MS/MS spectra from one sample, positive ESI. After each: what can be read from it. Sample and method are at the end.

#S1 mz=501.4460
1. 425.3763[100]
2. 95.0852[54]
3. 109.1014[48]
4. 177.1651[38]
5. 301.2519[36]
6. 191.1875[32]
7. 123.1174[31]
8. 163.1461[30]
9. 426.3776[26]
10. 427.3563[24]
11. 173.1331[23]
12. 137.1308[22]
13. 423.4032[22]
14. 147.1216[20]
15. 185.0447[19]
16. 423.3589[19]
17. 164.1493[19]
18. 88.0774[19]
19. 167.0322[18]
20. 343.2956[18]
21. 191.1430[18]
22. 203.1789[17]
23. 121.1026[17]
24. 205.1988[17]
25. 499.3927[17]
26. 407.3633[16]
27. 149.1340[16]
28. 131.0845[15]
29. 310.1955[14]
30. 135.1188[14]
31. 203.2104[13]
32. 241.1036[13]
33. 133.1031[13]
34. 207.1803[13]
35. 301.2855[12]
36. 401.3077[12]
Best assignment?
Fragments with one fitting formula: 149.1340 C11H17+, 123.1174 C9H15+, 121.1026 C9H13+, 109.1014 C8H13+, 88.0774 C4H10NO+. Eluted at 14.9 min.

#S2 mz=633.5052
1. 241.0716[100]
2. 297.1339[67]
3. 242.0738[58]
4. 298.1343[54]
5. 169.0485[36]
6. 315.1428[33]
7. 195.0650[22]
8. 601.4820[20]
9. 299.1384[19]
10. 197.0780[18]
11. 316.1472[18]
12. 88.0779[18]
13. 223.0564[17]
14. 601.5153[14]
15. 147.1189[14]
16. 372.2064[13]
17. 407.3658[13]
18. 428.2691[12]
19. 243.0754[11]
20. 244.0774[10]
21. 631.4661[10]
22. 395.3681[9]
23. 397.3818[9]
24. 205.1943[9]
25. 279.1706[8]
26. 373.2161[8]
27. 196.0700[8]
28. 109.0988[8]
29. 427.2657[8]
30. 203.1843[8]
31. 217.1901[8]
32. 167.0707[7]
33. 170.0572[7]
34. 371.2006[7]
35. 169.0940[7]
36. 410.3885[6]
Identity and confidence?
Losses from the precursor: CH4O to 601.4820. Eluted at 16.5 min.

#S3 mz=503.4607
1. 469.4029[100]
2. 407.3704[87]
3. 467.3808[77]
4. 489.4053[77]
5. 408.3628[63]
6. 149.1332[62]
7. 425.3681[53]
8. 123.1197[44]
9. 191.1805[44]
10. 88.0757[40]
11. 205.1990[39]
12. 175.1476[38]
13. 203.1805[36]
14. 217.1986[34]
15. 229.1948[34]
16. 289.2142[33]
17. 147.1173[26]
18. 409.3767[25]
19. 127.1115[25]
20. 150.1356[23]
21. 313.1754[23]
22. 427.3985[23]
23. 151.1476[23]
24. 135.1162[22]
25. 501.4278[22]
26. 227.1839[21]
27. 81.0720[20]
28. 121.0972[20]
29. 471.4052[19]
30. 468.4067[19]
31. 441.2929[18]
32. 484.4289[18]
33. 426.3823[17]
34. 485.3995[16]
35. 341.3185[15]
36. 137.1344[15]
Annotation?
Best ion formula, uncertain: C32H59N2O2+. This ion alone may not settle the call. Eluted at 14.2 min.

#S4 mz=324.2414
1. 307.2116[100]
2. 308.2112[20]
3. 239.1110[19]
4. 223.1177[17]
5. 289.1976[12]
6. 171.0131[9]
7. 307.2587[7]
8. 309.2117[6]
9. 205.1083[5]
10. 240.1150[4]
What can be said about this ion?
Candidate ion formulas, none certain: C15H34NO6+ (45% of fragment height). Eluted at 17.7 min.

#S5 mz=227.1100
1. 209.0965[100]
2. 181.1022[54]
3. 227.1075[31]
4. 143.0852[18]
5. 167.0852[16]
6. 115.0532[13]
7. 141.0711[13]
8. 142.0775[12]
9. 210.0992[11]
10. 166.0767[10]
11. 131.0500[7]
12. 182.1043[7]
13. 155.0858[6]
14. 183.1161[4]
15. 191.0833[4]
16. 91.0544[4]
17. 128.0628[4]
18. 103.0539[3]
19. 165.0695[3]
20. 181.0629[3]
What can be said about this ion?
Probably not a sample metabolite as such: calcium adduct ion, CaC14H19+. Confidence 0.55. Eluted at 17.3 min.

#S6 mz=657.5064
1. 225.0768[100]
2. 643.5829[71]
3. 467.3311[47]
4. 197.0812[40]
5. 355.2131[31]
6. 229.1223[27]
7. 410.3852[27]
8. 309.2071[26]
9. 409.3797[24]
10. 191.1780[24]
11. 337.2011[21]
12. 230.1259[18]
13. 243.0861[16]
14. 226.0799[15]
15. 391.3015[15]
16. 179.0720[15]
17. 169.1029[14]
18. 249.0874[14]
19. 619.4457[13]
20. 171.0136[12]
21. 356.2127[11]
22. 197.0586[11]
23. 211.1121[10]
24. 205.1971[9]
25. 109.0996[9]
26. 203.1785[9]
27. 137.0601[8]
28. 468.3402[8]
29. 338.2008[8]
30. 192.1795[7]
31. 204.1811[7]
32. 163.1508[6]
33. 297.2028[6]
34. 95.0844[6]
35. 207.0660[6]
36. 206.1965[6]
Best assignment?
Best ion formula, uncertain: C37H70NO8+. What was isolated is the M+1 isotope of that ion. Confidence 0.57. Eluted at 17.0 min.

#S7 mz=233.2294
1. 233.2258[100] <precursor>
2. 163.1479[70] <C12H19+ (C5H10 lost)>
3. 177.1656[34]
4. 123.1160[28] <C9H15+>
5. 137.1312[23] <C10H17+ (C7H12 lost)>
6. 149.1315[19] <C11H17+ (C6H12 lost)>
7. 109.0992[19] <C8H13+>
8. 95.0843[17] <C7H11+>
9. 135.1162[14] <C10H15+ (C7H14 lost)>
10. 121.0997[13] <C9H13+>
11. 107.0862[10] <C8H11+>
12. 93.0689[9] <C7H9+>
13. 96.0928[8]
14. 81.0688[8] <C6H9+>
15. 138.1352[7]
16. 124.1188[7]
17. 121.1162[5]
18. 162.1411[4]
19. 151.1467[4] <C11H19+ (C6H10 lost)>
20. 83.0836[3] <C6H11+>
21. 216.1819[3]
22. 215.1786[3]
23. 117.9492[3]
24. 178.1720[3]
25. 95.0194[3]
26. 183.8768[3]
27. 189.1599[2]
28. 83.1054[2]
29. 97.0925[2]
30. 123.0883[2]
Best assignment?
Best ion formula, uncertain: C17H29+. Confidence 0.87. Eluted at 17.3 min.

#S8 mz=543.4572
1. 425.3781[100] <C30H49O+>
2. 407.3632[90]
3. 467.3877[58] <C32H51O2+ (C2H8N2O lost)>
4. 408.3648[29]
5. 229.1948[26] <C17H25+>
6. 301.2152[21] <C20H29O2+>
7. 189.1660[19]
8. 426.3785[18]
9. 205.1948[18] <C15H25+>
10. 289.2139[17] <C19H29O2+>
11. 425.4255[16]
12. 102.0960[12]
13. 241.1926[12]
14. 203.1796[9] <C15H23+>
15. 468.3815[9] <C31H50NO2+ (C3H9NO lost)>
16. 191.1908[9]
17. 201.1682[8]
18. 123.1173[8] <C9H15+>
19. 469.4179[8] <C31H53N2O+ (C3H6O2 lost)>
20. 218.2035[8]
21. 149.1344[7]
22. 219.1716[7]
23. 289.2666[7] <C19H33N2+>
24. 339.2929[7]
25. 137.1283[6]
26. 502.4189[6] <C32H56NO3+ (C2H3N lost)>
27. 484.4102[6] <C32H54NO2+ (C2H5NO lost)>
28. 135.1223[6]
29. 230.1952[6]
30. 151.1504[6]
31. 217.1906[6] <C11H25N2O2+>
32. 215.1760[6] <C11H23N2O2+>
33. 507.3344[6]
34. 187.1448[6] <C9H19N2O2+>
35. 227.1770[5]
36. 428.3872[5] <C29H50NO+>
What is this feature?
Best ion formula, uncertain: C34H59N2O3+. This ion alone may not settle the call. Confidence 0.76. Eluted at 14.4 min.

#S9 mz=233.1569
1. 165.0912[100] <C10H13O2+ (C5H8 lost)>
2. 233.1536[53] <precursor>
3. 205.1221[17] <C13H17O2+ (C2H4 lost)>
4. 166.0914[11]
5. 217.1084[4]
What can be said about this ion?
Ion C15H21O2+, likely [M+H]+ of C15H20O2; structure open. Confidence 0.73. Eluted at 14.4 min.

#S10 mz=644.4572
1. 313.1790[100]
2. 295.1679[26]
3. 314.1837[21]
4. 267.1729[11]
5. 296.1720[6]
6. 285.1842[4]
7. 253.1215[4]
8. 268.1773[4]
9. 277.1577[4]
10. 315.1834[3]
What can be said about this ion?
Candidate ion formulas, none certain: C31H66NO12+ (100% of fragment height). Eluted at 14.8 min.

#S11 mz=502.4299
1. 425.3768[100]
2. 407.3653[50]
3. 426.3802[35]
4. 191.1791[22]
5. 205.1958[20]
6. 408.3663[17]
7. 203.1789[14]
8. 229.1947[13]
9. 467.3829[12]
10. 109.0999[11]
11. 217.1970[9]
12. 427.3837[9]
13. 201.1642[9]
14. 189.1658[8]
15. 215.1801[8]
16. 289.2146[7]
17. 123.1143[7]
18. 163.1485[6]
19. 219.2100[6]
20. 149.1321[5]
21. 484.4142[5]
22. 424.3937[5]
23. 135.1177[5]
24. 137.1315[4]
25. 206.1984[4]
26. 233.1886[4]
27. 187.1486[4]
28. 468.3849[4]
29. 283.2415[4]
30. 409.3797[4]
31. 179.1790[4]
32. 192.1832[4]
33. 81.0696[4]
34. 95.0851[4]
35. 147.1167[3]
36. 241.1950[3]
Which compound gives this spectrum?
Fragments with one fitting formula: 163.1485 C12H19+. Candidate ion formulas, none certain: C32H56NO3+ (93% of fragment height). Eluted at 14.4 min.

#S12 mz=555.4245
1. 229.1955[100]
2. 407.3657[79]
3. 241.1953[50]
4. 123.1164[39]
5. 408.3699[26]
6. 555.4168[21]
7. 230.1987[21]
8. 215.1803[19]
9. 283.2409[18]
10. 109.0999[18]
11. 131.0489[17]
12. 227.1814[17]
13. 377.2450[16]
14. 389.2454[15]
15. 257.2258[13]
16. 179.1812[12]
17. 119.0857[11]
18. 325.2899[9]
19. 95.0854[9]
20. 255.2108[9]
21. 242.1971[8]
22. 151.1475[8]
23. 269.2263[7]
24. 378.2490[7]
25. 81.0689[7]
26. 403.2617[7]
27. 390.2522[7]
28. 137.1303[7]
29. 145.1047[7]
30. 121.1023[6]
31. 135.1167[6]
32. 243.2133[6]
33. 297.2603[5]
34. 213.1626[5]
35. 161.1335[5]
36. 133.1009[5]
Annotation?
Fragments with one fitting formula: 121.1023 C9H13+. Candidate ion formulas, none certain: C39H55O2+ (92% of fragment height). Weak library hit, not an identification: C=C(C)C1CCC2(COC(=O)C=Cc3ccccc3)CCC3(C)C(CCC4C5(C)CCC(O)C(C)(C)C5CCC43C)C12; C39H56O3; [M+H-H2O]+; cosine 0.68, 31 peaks. Eluted at 16.8 min.

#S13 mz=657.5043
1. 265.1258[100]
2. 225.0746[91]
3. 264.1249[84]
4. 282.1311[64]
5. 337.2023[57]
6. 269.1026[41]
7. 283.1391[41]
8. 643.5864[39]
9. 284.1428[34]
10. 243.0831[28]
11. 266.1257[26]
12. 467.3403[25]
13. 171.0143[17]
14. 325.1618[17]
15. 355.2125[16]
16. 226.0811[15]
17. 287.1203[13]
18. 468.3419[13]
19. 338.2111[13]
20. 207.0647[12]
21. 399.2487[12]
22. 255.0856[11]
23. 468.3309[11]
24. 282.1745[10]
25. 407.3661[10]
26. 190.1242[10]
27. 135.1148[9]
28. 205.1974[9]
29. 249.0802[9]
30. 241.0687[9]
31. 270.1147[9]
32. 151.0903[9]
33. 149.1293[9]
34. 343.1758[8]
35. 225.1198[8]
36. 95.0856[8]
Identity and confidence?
Best ion formula, uncertain: C37H70NO8+. What was isolated is the M+1 isotope of that ion. Confidence 0.52. Eluted at 17.5 min.

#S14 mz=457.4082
1. 425.3747[100] <C30H49O+ (CH4O lost)>
2. 191.1792[95] <C14H23+>
3. 457.4014[83] <precursor>
4. 219.2106[60] <C16H27+>
5. 426.3768[34]
6. 217.1945[28] <C16H25+>
7. 203.1811[27] <C15H23+>
8. 149.1328[24] <C11H17+>
9. 357.3146[22] <C25H41O+>
10. 407.3644[17] <C30H47+ (CH6O2 lost)>
11. 121.1006[17] <C9H13+>
12. 189.1655[16] <C14H21+>
13. 161.1329[16] <C12H17+>
14. 147.1148[13] <C11H15+>
15. 109.0994[12] <C8H13+>
16. 123.1176[12] <C9H15+>
17. 207.1743[12] <C14H23O+>
18. 135.1163[11] <C10H15+>
19. 192.1827[11]
20. 119.0851[10] <C9H11+>
21. 163.1450[10]
22. 159.1184[10]
23. 95.0833[10]
24. 175.1448[9]
25. 231.2109[9] <C17H27+>
26. 204.1865[9]
27. 299.2684[8]
28. 205.1944[7] <C15H25+>
29. 439.3894[7] <C31H51O+ (H2O lost)>
30. 215.1785[7] <C16H23+>
31. 402.3636[6]
32. 220.2160[6]
33. 177.1609[6]
34. 427.3848[6]
35. 218.1986[6]
36. 110.1061[5]
Identity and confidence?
Best ion formula, uncertain: C31H53O2+. A better scan would help confirm this. Confidence 0.71. Eluted at 15.3 min.

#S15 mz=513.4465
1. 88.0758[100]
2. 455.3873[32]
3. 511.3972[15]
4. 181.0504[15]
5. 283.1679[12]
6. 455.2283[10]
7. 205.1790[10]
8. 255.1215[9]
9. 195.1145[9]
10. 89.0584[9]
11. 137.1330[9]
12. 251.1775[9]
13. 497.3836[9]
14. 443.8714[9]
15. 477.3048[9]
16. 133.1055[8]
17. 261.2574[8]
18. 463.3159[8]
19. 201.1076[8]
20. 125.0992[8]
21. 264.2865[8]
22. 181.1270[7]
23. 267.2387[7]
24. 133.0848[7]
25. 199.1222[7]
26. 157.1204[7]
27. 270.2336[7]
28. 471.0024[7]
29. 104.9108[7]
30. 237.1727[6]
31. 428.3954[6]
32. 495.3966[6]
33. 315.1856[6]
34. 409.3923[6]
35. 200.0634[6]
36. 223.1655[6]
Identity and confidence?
Fragments with one fitting formula: 137.1330 C10H17+, 89.0584 C4H9O2+, 88.0758 C4H10NO+. Eluted at 17.4 min.

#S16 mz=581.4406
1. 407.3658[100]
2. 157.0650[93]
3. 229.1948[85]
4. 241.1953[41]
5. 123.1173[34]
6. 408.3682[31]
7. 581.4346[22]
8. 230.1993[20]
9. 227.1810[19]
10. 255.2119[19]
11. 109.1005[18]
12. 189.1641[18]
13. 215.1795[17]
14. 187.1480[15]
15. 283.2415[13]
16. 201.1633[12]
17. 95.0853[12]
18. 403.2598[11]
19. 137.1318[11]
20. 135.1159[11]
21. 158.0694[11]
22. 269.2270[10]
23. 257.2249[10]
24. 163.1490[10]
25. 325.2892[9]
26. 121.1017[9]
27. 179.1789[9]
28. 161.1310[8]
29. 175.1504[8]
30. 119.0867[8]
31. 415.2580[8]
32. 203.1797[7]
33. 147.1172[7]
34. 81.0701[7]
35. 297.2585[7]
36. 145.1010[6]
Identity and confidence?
Fragments with one fitting formula: 163.1490 C12H19+, 123.1173 C9H15+, 121.1017 C9H13+. Eluted at 17.7 min.

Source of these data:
Organism: Euphorbia abdelkuri
Acquired on: Maxis II q-TOF
Preparation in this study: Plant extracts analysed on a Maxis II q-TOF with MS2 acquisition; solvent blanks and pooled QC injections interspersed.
Project: Various plant parts
MassIVE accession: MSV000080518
